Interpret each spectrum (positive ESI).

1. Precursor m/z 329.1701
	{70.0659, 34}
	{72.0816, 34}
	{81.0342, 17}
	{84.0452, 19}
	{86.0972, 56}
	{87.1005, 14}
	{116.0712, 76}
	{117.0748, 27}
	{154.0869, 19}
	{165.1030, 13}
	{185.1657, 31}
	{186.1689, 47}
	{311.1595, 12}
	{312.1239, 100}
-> Ion formula C15H25N2O6+; adduct and structure open. Another ion of the same compound would help confirm this. (p = 0.92). RT 6.9 min.

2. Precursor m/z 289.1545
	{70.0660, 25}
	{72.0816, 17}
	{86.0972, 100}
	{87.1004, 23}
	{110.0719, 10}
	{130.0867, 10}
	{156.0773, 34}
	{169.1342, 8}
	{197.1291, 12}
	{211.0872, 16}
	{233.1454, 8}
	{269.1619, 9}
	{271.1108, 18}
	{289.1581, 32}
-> Fragment formulas: 86.0972 C5H12N+, 72.0816 C4H10N+, 70.0660 C4H8N+. Ion C16H21N2O3+, likely [M+H]+ of C16H20N2O3; structure open. (p = 0.82). RT 6.9 min.

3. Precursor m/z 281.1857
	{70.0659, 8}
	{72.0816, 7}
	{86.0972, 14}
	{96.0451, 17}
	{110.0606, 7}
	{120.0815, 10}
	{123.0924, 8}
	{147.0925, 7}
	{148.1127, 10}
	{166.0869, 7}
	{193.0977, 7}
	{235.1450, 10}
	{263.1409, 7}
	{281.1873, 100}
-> Mass differences fit C2H6O to 235.1450. Fragments with one fitting formula: 148.1127 C10H14N+, 123.0924 C7H11N2+, 120.0815 C8H10N+, 96.0451 C5H6NO+, 86.0972 C5H12N+. Candidate ion formulas, none certain: C15H25N2O3+ (score 0.67, explains 83%). If right, neutral C15H24N2O3, [M+H]+. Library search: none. RT 6.9 min.

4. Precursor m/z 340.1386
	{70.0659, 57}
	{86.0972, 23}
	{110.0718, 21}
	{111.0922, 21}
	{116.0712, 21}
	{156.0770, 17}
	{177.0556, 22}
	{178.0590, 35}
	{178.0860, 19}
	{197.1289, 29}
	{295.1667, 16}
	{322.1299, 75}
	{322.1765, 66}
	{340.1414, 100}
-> Mass differences fit H2O to 322.1299, C6H10O5 to 178.0860. Fragments with one fitting formula: 116.0712 C5H10NO2+, 111.0922 C6H11N2+, 110.0718 C5H8N3+, 86.0972 C5H12N+, 70.0659 C4H8N+. No confident formula. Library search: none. RT 6.9 min.

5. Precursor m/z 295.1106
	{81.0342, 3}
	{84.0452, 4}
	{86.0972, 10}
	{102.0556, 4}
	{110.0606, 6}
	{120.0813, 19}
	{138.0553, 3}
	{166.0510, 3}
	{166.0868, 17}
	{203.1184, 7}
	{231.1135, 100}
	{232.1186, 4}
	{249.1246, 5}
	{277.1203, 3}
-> Fragments: 231.1135 C13H15N2O2+, 120.0813 C8H10N+. Best ion formula, uncertain: C14H19N2O3S+. (p = 0.72). RT 6.9 min.

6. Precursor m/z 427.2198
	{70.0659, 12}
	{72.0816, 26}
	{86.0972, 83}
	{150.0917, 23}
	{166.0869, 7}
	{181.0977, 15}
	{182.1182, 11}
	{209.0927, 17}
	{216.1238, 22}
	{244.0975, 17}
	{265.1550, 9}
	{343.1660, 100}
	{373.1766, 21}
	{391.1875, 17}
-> Fragments with one fitting formula: 150.0917 C9H12NO+, 86.0972 C5H12N+, 72.0816 C4H10N+, 70.0659 C4H8N+. No confident formula. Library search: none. RT 6.9 min.

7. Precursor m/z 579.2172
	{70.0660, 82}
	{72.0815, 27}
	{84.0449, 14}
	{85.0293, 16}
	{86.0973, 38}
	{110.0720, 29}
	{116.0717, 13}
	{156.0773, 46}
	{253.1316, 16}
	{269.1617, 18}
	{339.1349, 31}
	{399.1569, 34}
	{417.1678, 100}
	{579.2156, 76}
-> Mass differences fit C6H10O5 to 417.1678, C6H12O6 to 399.1569. Fragments with one fitting formula: 156.0773 C6H10N3O2+, 110.0720 C5H8N3+, 86.0973 C5H12N+, 72.0815 C4H10N+, 70.0660 C4H8N+. No confident formula. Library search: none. RT 6.9 min.

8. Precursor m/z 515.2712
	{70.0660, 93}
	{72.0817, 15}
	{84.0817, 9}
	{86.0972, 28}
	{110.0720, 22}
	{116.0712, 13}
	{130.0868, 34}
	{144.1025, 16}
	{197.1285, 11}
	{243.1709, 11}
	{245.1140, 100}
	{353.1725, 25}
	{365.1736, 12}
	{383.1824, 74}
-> Fragments with one fitting formula: 144.1025 C7H14NO2+, 130.0868 C6H12NO2+, 110.0720 C5H8N3+, 86.0972 C5H12N+, 70.0660 C4H8N+. Candidate ion formulas, none certain: C23H39N4O9+ (score 0.22, explains 86%). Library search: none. RT 6.9 min.

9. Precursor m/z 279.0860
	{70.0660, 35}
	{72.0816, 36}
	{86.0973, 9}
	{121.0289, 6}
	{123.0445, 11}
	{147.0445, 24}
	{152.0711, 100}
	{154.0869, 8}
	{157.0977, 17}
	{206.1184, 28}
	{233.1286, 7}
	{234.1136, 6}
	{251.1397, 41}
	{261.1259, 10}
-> Mass differences fit C5H8O4 to 147.0445. Fragments with one fitting formula: 157.0977 C7H13N2O2+, 123.0445 C7H7O2+, 86.0973 C5H12N+, 72.0816 C4H10N+, 70.0660 C4H8N+. No confident formula. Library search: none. RT 6.9 min.

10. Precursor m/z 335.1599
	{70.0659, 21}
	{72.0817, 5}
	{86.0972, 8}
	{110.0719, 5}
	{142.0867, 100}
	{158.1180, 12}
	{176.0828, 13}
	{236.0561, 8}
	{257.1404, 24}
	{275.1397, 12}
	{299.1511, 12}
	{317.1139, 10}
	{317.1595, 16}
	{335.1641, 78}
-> Mass differences fit C2H4O2 to 275.1397. Candidate ion formulas, none certain: C17H23N2O5+ (score 0.92, explains 58%). If right, neutral C17H22N2O5, [M+H]+. Under C17H23N2O5+: fragment formulas: 257.1404 C13H21O5+, 142.0867 C7H12NO2+. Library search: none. RT 6.9 min.

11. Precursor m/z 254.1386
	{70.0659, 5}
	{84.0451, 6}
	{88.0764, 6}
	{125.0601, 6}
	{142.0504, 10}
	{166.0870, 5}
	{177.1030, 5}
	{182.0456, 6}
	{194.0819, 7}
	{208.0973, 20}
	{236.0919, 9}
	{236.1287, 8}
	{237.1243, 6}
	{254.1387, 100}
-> Mass differences fit H2O to 236.1287, C2H6O to 208.0973. Fragment formulas: 236.1287 C13H18NO3+, 208.0973 C11H14NO3+, 194.0819 C10H12NO3+, 142.0504 C6H8NO3+. Ion C13H20NO4+, likely [M+H]+ of C13H19NO4; structure open. (p = 0.87). RT 6.9 min.

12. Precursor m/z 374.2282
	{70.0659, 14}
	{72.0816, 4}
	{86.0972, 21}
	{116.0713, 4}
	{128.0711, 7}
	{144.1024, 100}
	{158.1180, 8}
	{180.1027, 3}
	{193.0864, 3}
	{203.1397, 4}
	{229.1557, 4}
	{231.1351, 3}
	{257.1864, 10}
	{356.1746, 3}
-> Peaks explained: 144.1024 C7H14NO2+, 86.0972 C5H12N+, 70.0659 C4H8N+. Best ion formula, uncertain: C17H32N3O6+. (p = 0.82). RT 6.9 min.

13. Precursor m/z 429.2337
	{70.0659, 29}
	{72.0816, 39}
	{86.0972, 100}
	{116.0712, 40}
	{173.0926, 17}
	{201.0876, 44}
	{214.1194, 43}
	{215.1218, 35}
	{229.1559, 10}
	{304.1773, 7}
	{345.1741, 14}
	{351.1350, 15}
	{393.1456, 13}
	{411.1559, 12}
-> Best ion formula, uncertain: C19H33N4O7+. Another ion of the same compound would help confirm this. (p = 0.59). RT 6.9 min.

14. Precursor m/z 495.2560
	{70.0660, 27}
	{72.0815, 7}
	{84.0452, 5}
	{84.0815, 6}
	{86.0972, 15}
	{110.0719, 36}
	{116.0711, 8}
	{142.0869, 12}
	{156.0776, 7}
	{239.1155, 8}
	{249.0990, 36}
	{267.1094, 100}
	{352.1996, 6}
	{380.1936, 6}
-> Assigned ions: 267.1094 C11H15N4O4+, 110.0719 C5H8N3+. Best ion formula, uncertain: C22H35N6O7+. (p = 0.56). RT 6.9 min.

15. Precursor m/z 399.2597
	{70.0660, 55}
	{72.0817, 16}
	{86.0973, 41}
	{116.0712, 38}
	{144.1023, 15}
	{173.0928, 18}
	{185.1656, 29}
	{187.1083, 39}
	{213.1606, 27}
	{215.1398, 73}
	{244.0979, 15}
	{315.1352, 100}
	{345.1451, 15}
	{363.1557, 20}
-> Assigned ions: 215.1398 C10H19N2O3+, 70.0660 C4H8N+. Best ion formula, uncertain: C19H35N4O5+. (p = 0.51). RT 6.9 min.

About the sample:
Source given for the study: cereal vinegar sediment (food)
Instrument: Q Exactive HF-X
Material: cereal vinegar sediment
Method: positive mode, HSS T3, Q Exactive HF-X
Extract: 80% methanol
Study: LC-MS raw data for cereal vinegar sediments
Keywords: cereal vinegar sediment, LC-MS
